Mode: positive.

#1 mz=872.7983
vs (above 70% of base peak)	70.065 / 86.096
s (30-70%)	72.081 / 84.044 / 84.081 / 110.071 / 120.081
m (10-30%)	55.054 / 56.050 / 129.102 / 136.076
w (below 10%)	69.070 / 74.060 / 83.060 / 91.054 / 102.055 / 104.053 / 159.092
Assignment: Fragments with one fitting formula: 110.071 C5H8N3+, 86.096 C5H12N+, 84.081 C5H10N+, 72.081 C4H10N+, 70.065 C4H8N+. Eluted at 319 s.

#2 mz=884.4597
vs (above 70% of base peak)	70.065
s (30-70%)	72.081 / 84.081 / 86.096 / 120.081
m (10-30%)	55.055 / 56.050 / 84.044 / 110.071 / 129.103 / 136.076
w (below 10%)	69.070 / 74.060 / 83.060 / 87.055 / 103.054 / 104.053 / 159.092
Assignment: Fragments with one fitting formula: 86.096 C5H12N+, 84.081 C5H10N+, 84.044 C4H6NO+, 72.081 C4H10N+, 70.065 C4H8N+. Eluted at 319 s.

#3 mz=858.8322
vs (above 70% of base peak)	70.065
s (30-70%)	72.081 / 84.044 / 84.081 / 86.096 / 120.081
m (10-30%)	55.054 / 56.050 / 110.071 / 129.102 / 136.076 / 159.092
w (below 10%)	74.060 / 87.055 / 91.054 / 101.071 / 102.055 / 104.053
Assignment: Fragments with one fitting formula: 86.096 C5H12N+, 84.081 C5H10N+, 84.044 C4H6NO+, 72.081 C4H10N+, 70.065 C4H8N+. Eluted at 319 s.

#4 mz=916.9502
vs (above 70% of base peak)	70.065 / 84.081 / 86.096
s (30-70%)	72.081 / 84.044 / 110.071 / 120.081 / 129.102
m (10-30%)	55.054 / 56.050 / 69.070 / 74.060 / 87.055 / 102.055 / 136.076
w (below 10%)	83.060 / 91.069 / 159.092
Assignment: Fragments with one fitting formula: 110.071 C5H8N3+, 86.096 C5H12N+, 84.081 C5H10N+, 72.081 C4H10N+, 70.065 C4H8N+. Eluted at 319 s.

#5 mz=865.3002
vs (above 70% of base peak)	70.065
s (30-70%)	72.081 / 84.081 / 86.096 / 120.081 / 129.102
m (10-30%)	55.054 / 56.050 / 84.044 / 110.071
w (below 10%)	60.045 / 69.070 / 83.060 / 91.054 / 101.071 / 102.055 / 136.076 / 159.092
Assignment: Fragments with one fitting formula: 86.096 C5H12N+, 84.081 C5H10N+, 84.044 C4H6NO+, 72.081 C4H10N+, 70.065 C4H8N+. Eluted at 320 s.

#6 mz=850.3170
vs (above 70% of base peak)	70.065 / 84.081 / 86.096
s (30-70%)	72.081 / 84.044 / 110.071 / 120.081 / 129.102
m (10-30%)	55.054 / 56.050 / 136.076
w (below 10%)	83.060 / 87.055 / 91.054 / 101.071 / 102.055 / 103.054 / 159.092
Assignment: Fragments with one fitting formula: 110.071 C5H8N3+, 86.096 C5H12N+, 84.081 C5H10N+, 72.081 C4H10N+, 70.065 C4H8N+. Eluted at 320 s.

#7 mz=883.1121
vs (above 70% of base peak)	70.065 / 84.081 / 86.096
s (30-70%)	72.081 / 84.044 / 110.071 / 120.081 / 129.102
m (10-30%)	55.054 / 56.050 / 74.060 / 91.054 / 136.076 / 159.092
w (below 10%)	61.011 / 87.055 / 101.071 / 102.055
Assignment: Fragments with one fitting formula: 110.071 C5H8N3+, 86.096 C5H12N+, 84.081 C5H10N+, 72.081 C4H10N+, 70.065 C4H8N+. Eluted at 320 s.

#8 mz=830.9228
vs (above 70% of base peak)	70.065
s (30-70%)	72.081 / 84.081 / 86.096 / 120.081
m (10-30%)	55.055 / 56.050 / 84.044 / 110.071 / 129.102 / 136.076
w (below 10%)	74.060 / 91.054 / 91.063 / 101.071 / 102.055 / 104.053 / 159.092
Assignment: Fragments with one fitting formula: 86.096 C5H12N+, 84.081 C5H10N+, 84.044 C4H6NO+, 72.081 C4H10N+, 70.065 C4H8N+. Eluted at 321 s.

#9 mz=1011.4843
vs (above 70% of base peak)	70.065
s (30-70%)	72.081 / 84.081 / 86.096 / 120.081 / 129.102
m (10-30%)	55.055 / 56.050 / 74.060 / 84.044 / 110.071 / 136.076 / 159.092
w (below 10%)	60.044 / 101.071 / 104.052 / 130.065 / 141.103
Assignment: Fragments with one fitting formula: 86.096 C5H12N+, 84.081 C5H10N+, 84.044 C4H6NO+, 72.081 C4H10N+, 70.065 C4H8N+. Eluted at 321 s.

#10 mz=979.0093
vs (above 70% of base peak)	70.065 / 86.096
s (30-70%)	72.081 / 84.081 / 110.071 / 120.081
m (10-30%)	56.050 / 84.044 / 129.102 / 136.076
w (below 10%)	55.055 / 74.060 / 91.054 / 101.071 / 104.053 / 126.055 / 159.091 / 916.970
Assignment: Fragments with one fitting formula: 110.071 C5H8N3+, 86.096 C5H12N+, 84.081 C5H10N+, 72.081 C4H10N+, 70.065 C4H8N+. Eluted at 321 s.

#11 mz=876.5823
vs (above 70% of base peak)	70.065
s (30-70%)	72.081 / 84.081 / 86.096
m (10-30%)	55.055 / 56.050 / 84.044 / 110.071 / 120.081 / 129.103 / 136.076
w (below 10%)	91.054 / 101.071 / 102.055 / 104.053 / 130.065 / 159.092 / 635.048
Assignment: Fragments with one fitting formula: 86.096 C5H12N+, 84.081 C5H10N+, 84.044 C4H6NO+, 72.081 C4H10N+, 70.065 C4H8N+. Eluted at 322 s.

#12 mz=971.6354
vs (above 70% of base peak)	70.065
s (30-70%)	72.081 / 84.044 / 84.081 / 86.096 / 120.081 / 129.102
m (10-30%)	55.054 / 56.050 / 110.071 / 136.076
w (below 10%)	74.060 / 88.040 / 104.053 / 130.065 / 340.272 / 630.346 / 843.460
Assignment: Fragments with one fitting formula: 86.096 C5H12N+, 84.081 C5H10N+, 84.044 C4H6NO+, 72.081 C4H10N+, 70.065 C4H8N+. Eluted at 322 s.

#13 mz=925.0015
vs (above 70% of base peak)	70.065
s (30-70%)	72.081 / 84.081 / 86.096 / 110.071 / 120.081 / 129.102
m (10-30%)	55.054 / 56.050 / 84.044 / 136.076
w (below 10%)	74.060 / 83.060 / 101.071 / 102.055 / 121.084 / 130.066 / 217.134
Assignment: Fragments with one fitting formula: 110.071 C5H8N3+, 86.096 C5H12N+, 84.081 C5H10N+, 72.081 C4H10N+, 70.065 C4H8N+. Eluted at 322 s.

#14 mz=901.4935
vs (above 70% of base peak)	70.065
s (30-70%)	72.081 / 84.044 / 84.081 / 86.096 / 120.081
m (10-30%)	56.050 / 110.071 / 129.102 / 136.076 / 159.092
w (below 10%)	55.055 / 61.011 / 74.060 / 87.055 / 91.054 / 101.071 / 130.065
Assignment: Fragments with one fitting formula: 86.096 C5H12N+, 84.081 C5H10N+, 84.044 C4H6NO+, 72.081 C4H10N+, 70.065 C4H8N+. Eluted at 323 s.

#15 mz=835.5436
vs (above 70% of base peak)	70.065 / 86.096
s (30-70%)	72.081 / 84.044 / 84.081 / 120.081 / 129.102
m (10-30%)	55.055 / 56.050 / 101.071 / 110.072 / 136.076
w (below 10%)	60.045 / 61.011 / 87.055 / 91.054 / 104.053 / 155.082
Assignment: Fragments with one fitting formula: 86.096 C5H12N+, 84.081 C5H10N+, 84.044 C4H6NO+, 72.081 C4H10N+, 70.065 C4H8N+. Eluted at 324 s.

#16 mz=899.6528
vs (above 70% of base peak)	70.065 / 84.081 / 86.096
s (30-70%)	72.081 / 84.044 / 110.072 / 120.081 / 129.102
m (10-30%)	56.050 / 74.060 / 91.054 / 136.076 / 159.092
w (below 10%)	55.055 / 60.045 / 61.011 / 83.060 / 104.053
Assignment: Fragments with one fitting formula: 110.072 C5H8N3+, 86.096 C5H12N+, 84.081 C5H10N+, 72.081 C4H10N+, 70.065 C4H8N+. Eluted at 325 s.

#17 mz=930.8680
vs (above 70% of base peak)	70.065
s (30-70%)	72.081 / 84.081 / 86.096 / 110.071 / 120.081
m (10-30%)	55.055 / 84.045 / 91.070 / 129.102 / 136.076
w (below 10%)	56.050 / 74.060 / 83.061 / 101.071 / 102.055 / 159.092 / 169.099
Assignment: Fragments with one fitting formula: 110.071 C5H8N3+, 86.096 C5H12N+, 84.081 C5H10N+, 72.081 C4H10N+, 70.065 C4H8N+. Eluted at 325 s.

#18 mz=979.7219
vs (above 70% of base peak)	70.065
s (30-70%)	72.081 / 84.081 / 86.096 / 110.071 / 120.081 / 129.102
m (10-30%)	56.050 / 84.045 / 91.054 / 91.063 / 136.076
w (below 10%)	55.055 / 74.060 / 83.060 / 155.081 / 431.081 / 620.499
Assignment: Fragments with one fitting formula: 110.071 C5H8N3+, 86.096 C5H12N+, 84.081 C5H10N+, 72.081 C4H10N+, 70.065 C4H8N+. Eluted at 325 s.

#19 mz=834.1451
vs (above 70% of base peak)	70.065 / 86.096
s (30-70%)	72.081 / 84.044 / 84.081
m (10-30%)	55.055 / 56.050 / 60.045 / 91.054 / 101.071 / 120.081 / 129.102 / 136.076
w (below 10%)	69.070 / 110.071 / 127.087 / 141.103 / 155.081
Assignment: Fragments with one fitting formula: 86.096 C5H12N+, 84.081 C5H10N+, 84.044 C4H6NO+, 72.081 C4H10N+, 70.065 C4H8N+. Eluted at 328 s.

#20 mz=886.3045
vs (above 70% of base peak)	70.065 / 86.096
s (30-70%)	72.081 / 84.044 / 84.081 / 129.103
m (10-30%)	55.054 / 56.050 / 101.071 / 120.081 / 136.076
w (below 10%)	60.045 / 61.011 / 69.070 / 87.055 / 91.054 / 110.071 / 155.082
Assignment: Fragments with one fitting formula: 86.096 C5H12N+, 84.081 C5H10N+, 84.044 C4H6NO+, 72.081 C4H10N+, 70.065 C4H8N+. Eluted at 329 s.

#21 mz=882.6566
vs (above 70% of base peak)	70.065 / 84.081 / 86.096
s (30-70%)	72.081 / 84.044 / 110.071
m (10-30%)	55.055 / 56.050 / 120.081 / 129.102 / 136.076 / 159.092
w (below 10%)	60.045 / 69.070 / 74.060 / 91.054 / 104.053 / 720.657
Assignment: Fragments with one fitting formula: 110.071 C5H8N3+, 86.096 C5H12N+, 84.081 C5H10N+, 72.081 C4H10N+, 70.065 C4H8N+. Eluted at 330 s.

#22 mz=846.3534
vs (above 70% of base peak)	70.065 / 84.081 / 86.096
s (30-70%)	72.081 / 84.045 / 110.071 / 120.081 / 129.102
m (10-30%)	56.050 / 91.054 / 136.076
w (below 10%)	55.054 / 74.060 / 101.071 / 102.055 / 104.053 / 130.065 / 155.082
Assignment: Fragments with one fitting formula: 86.096 C5H12N+, 84.081 C5H10N+, 84.045 C4H6NO+, 72.081 C4H10N+, 70.065 C4H8N+. Eluted at 330 s.

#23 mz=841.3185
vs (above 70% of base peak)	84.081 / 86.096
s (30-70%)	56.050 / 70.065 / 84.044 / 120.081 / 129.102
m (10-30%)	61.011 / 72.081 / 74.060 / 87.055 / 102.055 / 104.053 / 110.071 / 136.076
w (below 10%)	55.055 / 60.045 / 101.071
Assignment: Fragments with one fitting formula: 86.096 C5H12N+, 84.081 C5H10N+, 84.044 C4H6NO+, 70.065 C4H8N+, 56.050 C3H6N+. Eluted at 334 s.

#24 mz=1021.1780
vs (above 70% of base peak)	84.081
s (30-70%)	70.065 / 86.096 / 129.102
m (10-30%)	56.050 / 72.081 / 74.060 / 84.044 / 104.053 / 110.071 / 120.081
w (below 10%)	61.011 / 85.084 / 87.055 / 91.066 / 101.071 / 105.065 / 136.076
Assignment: Fragments with one fitting formula: 86.096 C5H12N+, 84.081 C5H10N+, 84.044 C4H6NO+, 70.065 C4H8N+, 56.050 C3H6N+. Eluted at 336 s.

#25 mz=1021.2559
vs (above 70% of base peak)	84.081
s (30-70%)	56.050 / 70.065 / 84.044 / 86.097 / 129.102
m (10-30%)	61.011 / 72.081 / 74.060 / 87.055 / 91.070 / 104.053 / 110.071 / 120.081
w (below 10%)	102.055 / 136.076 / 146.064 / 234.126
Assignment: Fragments with one fitting formula: 86.097 C5H12N+, 84.081 C5H10N+, 84.044 C4H6NO+, 70.065 C4H8N+, 56.050 C3H6N+. Eluted at 342 s.

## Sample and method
Sample origin: Mus musculus
MS platform: Q Exactive
Preparation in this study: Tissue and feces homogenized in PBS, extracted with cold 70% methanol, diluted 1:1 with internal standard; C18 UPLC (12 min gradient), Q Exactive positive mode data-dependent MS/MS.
Extract: 70% methanol
Material: liver
Title: BAAT knockout mouse metabolome
